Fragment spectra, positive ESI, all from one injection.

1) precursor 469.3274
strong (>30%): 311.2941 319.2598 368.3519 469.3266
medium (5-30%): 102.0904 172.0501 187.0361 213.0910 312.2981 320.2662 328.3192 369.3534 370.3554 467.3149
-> Ion formula probably C28H46NaO4+. This ion alone may not settle the call. Retention 8.4 min.

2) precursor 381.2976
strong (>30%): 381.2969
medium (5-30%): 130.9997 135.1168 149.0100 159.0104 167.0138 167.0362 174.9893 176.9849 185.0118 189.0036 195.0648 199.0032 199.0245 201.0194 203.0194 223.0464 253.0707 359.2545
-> The ion is C21H42NaO4+. This ion alone may not settle the call. Retention 8.5 min.

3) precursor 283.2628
strong (>30%): 83.0857 [C6H11+] 93.0705 [C7H9+] 95.0859 [C7H11+] 107.0866 109.0995 121.1018 [C9H13+] 135.1161 [C10H15+] 149.1350 163.1472
medium (5-30%): 79.0555 81.0738 97.0655 [C6H9O+] 97.1007 [C7H13+] 102.0903 111.0831 111.1134 116.1068 139.1129 153.1291 191.1775 247.2456
-> The ion is C18H35O2+. A better scan would help confirm this. Retention 8.5 min.

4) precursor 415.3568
strong (>30%): 151.0746 [C9H11O2+]
medium (5-30%): 152.0789 177.0905 [C11H13O2+] 191.1061 [C12H15O2+] 205.1201
weak (<5%): 165.0912 192.1090
-> Likely formula C28H46O2 ([M+H]+, ion C28H47O2+). Retention 8.7 min.
Possible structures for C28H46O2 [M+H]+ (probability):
  CC(C)=CCCC(C)CCCC(C)CCCC1(C)CCc2cc(O)c(C)c(C)c2O1 (19%)
  CC(C)=CCCC(C)CCCC(C)CCCC1(C)CCc2c(C)c(O)cc(C)c2O1 (13%)
  something else (68%)

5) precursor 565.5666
strong (>30%): 282.2786 [C18H36NO+] 310.3117 311.3148
medium (5-30%): 281.2949 [C18H37N2+] 283.2814 299.3055 [C18H39N2O+] 300.3105 309.3269 [C20H41N2+] 327.3365 [C20H43N2O+] 328.3464 336.3596 565.5652 [C36H73N2O2+ (precursor)]
weak (<5%): 294.3095
-> Ion formula probably C36H73N2O2+. This spectrum alone may not be enough to confirm it. Retention 9.6 min.
Possible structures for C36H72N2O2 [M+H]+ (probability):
  N-[2-(hexadecanoylamino)ethyl]octadecanamide, CCCCCCCCCCCCCCCCCC(=O)NCCNC(=O)CCCCCCCCCCCCCCC (11%)
  CCCCCCCCCCCCCCCC(=O)NCCN(CC)C(=O)CCCCCCCCCCCCCCC (in silico) (5%)
  something else (84%)

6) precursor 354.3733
strong (>30%): 284.2936 [C18H38NO+ (loss of C5H10)] 354.3727 [C23H48NO+ (precursor)]
medium (5-30%): 285.2963
weak (<5%): 102.0918 144.1400 158.1544 [C9H20NO+]
-> Likely formula C23H47NO ([M+H]+, ion C23H48NO+). Retention 9.6 min.
Possible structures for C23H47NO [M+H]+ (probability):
  amylamine-C18:0, CCCCCCCCCCCCCCCCCC(=O)NCCCCC (30%)
  N-(3-methylbutyl)octadecanamide, CCCCCCCCCCCCCCCCCC(=O)NCCC(C)C (14%)
  CCCCCNC(=O)CCCCCCCCCCCCCCC(C)C (in silico) (5%)
  CCCCCCCCCCCCCCCCCC(=O)NCC(C)CC (in silico) (4%)
  something else (47%)

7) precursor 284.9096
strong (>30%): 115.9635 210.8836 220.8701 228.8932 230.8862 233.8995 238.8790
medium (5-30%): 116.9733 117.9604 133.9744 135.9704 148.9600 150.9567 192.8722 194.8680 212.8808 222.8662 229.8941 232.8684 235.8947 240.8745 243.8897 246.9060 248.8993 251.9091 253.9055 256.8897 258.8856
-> Reads as inorganic or metal-containing ion. Retention 10.4 min.

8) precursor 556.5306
strong (>30%): 264.2683 [C18H34N+]
medium (5-30%): 252.2676 [C17H34N+] 265.2715 282.2780 [C18H36NO+] 283.2813 300.2884 [C18H38NO2+] 318.3037 538.5176 [C34H68NO3+ (loss of H2O)]
weak (<5%): 121.1046 233.9007 253.2724 256.2584 266.2589 506.4905 507.4987 518.4974 519.4981 536.5061 539.5241
-> A weak lead: Cer 34:0;O3, C34H69NO4, [M+H]+. Retention 10.5 min.

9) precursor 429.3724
strong (>30%): 165.0902 [C10H13O2+]
medium (5-30%): 137.0946 149.0919 163.1137 164.0835 [C10H12O2+•] 166.0928 177.0904 [C11H13O2+] 191.1051 205.1234 429.3702 [C29H49O2+ (precursor)]
weak (<5%): 175.1121 187.1099 189.1281 219.1404 233.1544 261.1825 303.2340 427.3019
-> The ion is C29H49O2+. A better scan would help confirm this. Retention 10.6 min.
Possible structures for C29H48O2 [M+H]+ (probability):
  Cc1c(C)c2c(c(C)c1O)C=CC(C)(CCCC(C)CCCC(C)CCCC(C)C)O2 (30%)
  C=C(C)C(CCC(C)CCCC(C)C)CCC1(C)CCc2c(C)c(O)c(C)c(C)c2O1 (3%)
  something else (67%)

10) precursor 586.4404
strong (>30%): 418.2499 [C24H37NO3P+] 474.3125 [C28H45NO3P+] 530.3784
medium (5-30%): 362.1865 [C20H29NO3P+] 419.2583 475.3148 531.3904 558.0186 586.4364 [C36H61NO3P+ (precursor)]
weak (<5%): 190.9010 306.1262 476.3286
-> Likely formula C36H60NO3P ([M+H]+, ion C36H61NO3P+). Class: Benzene and substituted derivatives. Retention 10.8 min.
Possible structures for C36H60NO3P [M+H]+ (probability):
  CCCCN(CCCC)P(=O)(Oc1ccc(C(C)(C)C)cc1C(C)(C)C)Oc1ccc(C(C)(C)C)cc1C(C)(C)C (in silico) (11%)
  CC(C)(C)c1cc(C(C)(C)C)c(OP(N)(=O)Oc2c(C(C)(C)C)cc(C(C)(C)C)cc2C(C)(C)C)c(C(C)(C)C)c1 (in silico) (3%)
  something else (86%)

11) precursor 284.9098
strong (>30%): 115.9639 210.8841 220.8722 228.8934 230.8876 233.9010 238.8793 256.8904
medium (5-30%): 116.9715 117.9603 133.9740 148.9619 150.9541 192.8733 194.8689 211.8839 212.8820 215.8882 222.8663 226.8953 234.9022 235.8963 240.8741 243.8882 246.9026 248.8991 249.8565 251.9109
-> Reads as inorganic or metal-containing ion. Retention 10.9 min.

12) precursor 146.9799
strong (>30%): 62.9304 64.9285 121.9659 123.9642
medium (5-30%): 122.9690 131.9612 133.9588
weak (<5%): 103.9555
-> Reads as inorganic or metal-containing ion. Retention 12.1 min.

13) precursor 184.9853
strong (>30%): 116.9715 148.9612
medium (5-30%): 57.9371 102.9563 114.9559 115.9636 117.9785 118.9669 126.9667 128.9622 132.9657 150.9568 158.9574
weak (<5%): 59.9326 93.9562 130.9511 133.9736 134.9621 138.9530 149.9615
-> Reads as inorganic or metal-containing ion. Retention 12.2 min.

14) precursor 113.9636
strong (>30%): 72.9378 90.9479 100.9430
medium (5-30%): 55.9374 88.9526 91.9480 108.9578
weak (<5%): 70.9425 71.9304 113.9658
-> Reads as inorganic or metal-containing ion. Retention 12.3 min.

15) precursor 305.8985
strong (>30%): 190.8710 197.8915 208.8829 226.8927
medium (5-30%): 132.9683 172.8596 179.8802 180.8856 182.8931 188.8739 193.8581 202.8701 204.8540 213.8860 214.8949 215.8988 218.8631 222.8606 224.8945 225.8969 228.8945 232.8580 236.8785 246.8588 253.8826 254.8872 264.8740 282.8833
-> Reads as inorganic or metal-containing ion. Retention 12.3 min.

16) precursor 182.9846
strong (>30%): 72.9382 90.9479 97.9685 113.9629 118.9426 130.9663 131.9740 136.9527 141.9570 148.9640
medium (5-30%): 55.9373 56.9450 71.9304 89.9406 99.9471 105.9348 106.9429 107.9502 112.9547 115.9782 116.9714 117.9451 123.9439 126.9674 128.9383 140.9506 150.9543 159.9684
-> Reads as inorganic or metal-containing ion. Retention 12.3 min.

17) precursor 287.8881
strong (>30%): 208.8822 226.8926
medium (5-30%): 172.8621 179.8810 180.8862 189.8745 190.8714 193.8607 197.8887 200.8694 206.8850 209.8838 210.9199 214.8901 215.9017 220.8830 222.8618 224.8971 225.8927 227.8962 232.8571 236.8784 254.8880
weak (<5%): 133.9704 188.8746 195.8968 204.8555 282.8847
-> Reads as inorganic or metal-containing ion. Retention 12.3 min.

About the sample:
Organism or sample type: Mus musculus
Mass spectrometer: impact
Run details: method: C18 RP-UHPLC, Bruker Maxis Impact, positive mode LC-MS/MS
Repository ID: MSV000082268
